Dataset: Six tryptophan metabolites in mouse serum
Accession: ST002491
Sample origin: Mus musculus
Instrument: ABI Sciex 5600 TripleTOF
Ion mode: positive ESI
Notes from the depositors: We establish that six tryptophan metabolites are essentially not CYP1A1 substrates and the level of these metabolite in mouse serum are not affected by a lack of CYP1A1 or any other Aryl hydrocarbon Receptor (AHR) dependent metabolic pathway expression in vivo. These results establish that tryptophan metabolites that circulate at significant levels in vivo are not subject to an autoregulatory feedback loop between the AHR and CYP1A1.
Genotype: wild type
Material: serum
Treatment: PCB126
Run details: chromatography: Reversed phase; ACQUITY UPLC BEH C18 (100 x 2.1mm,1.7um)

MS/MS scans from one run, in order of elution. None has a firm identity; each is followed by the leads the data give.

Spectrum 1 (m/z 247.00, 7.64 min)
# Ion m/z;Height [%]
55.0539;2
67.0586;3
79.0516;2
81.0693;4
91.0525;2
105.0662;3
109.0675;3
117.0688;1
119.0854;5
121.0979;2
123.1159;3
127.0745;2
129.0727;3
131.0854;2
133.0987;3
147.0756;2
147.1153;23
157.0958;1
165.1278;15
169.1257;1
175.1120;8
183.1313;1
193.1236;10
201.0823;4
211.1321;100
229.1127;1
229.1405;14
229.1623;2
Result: Reads as inorganic or metal-containing ion. This scan alone may not settle the call.

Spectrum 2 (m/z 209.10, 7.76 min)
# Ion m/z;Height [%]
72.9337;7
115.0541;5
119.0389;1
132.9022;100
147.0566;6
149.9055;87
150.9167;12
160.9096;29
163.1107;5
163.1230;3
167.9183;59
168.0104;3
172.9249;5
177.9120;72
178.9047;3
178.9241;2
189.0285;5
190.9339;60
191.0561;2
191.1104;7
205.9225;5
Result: Reads as inorganic or metal-containing ion.

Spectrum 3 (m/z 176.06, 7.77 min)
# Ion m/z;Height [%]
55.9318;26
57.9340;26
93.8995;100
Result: Reads as inorganic or metal-containing ion. This scan alone may not settle the call.

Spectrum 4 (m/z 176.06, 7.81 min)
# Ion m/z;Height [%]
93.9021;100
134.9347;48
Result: Reads as inorganic or metal-containing ion. This scan alone may not settle the call.

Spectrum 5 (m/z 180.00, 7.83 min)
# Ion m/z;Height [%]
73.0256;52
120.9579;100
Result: Reads as inorganic or metal-containing ion. This scan alone may not settle the call.

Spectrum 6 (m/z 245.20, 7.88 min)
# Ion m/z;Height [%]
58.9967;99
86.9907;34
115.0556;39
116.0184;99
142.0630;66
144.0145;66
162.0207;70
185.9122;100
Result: Reads as inorganic or metal-containing ion. This scan alone may not settle the call.

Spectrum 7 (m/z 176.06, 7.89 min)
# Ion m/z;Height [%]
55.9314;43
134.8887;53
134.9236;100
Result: Reads as inorganic or metal-containing ion. This scan alone may not settle the call.

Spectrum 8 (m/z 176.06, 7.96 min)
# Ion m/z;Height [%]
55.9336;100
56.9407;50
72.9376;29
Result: Reads as inorganic or metal-containing ion. This scan alone may not settle the call.
